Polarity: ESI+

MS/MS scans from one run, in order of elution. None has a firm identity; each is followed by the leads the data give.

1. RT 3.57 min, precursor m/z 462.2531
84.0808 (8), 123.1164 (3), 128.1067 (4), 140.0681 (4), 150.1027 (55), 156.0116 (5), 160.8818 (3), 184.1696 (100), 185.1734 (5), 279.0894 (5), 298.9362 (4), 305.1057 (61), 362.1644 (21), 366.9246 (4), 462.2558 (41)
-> By mass alone: 150.1027 C8H12N3+, 84.0808 C5H10N+. Formula candidates: C23H36N5O3S+ (score 0.10, explains 69%). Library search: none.

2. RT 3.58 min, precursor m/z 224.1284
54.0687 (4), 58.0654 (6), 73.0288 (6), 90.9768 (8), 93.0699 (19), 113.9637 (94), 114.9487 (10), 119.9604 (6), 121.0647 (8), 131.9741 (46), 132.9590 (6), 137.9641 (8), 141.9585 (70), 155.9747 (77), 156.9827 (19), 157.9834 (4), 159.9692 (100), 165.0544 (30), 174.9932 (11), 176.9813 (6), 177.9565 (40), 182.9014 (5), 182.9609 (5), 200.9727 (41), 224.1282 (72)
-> Best ion formula, uncertain: C12H18NO3+. The call may need more than this one scan. Much of the strong signal is not assigned to this ion.

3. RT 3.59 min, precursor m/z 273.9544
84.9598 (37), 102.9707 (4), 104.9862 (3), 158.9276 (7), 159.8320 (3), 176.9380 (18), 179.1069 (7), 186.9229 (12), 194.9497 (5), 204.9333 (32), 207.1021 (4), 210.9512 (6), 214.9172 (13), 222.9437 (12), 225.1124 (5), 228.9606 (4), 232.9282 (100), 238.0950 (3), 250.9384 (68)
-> Likely inorganic or metal-containing ion.

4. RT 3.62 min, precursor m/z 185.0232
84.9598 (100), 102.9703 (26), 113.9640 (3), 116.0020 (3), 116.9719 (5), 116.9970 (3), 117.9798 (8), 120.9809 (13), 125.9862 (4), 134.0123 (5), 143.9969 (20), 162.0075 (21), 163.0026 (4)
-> Probably not a sample metabolite as such: calcium adduct ion, CaC5H9N2O3+.

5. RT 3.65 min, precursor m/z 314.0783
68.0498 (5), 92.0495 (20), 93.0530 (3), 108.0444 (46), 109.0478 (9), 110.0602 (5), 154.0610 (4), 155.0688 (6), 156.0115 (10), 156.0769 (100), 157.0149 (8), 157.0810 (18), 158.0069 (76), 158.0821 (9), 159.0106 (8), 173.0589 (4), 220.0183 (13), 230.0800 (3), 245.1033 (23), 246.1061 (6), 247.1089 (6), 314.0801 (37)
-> By mass alone: 156.0769 C6H10N3O2+, 108.0444 C6H6NO+, 92.0495 C6H6N+. Formula: undetermined. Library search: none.

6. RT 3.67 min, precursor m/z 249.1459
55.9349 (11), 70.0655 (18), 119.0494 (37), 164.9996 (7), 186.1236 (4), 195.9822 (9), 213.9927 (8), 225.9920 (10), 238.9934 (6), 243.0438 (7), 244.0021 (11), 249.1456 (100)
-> Likely inorganic or metal-containing ion. A better scan would help confirm this.

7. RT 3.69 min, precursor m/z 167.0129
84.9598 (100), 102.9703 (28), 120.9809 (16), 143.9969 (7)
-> Likely inorganic or metal-containing ion.

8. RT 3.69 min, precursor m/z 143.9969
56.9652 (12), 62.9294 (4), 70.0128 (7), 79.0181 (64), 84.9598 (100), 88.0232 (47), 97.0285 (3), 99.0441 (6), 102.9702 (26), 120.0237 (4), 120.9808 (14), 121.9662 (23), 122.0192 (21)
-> Likely inorganic or metal-containing ion. A better scan would help confirm this.

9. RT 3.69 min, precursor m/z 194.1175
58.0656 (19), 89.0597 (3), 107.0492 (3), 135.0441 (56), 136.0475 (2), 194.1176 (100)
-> [M]+ of C11H16NO2; best candidate, uncertain: (4-carboxyphenyl)methyl-trimethylazanium, C[N+](C)(C)Cc1ccc(C(=O)O)cc1.
Peak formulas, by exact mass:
58.0656 = C3H8N+
107.0492 = C7H7O+ loss of C4H9NO
135.0441 = C8H7O2+ loss of C3H9N
194.1176 = C11H16NO2+ precursor
Structure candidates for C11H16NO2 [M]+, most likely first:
(4-carboxyphenyl)methyl-trimethylazanium, C[N+](C)(C)Cc1ccc(C(=O)O)cc1 (0.58)
(3-carboxyphenyl)methyl-trimethylazanium, C[N+](C)(C)Cc1cccc(C(=O)O)c1 (0.06)
not listed (0.36)

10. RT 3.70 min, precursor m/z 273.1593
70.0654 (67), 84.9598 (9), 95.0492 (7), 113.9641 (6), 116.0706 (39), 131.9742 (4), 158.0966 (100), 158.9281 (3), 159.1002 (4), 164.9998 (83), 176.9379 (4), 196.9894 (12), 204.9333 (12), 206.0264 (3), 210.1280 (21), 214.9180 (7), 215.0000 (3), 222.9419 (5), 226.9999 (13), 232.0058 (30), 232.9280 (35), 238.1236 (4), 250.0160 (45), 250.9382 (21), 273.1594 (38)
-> Best ion formula, uncertain: C16H21N2O2+.

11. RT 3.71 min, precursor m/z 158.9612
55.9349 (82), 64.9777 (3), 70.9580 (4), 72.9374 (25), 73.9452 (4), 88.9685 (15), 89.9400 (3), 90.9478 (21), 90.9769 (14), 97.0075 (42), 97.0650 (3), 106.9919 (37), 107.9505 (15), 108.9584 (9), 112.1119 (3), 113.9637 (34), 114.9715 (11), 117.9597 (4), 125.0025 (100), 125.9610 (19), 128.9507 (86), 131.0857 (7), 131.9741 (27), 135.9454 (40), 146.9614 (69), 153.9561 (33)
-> Likely inorganic or metal-containing ion.

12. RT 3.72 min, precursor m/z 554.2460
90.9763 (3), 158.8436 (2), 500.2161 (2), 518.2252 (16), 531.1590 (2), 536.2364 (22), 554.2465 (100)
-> Precursor loses H2O to 536.2364, 2 H2O to 518.2252. Formula: undetermined. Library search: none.

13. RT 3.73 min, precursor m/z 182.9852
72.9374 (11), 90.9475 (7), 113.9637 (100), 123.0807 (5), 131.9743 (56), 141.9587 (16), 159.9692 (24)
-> Likely inorganic or metal-containing ion.

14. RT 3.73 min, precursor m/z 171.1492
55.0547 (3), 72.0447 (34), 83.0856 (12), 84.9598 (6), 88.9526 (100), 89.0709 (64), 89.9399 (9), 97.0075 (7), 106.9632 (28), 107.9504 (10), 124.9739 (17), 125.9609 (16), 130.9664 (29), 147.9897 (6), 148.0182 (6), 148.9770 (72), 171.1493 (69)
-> Ion C9H19N2O+, likely [M+H]+ of C9H18N2O; structure open. Much of the strong signal is not assigned to this ion.

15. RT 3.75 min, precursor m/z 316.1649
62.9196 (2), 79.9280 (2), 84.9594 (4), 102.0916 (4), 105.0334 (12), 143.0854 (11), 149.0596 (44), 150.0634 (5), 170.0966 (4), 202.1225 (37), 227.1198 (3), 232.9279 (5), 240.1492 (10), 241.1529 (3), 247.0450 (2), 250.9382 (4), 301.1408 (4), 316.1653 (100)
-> By mass alone: 170.0966 C12H12N+, 143.0854 C11H11+, 102.0916 C5H12NO+. Formula candidates: C17H22N3O3+ (score 0.33, explains 59%); C13H28NNaO4P+ (score 0.20, explains 67%). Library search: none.

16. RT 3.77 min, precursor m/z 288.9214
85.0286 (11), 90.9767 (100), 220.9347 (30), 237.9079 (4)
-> Likely inorganic or metal-containing ion.
